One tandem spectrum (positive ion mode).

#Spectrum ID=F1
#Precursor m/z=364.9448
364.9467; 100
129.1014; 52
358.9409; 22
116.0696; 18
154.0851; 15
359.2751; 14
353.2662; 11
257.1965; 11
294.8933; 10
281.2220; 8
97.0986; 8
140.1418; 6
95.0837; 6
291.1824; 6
Fragments with one fitting formula: 140.1418 C9H18N+, 116.0696 C5H10NO2+, 97.0986 C7H13+. Retention time: 6.5 min.

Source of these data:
Source: Xenorhabdus
Acquired on: impact
Preparation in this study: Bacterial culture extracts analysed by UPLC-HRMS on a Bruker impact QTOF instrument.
Project: Xenorhabdus Photorhabdus GoetheUni
Keywords: Xenorhabdus, Photorhabus
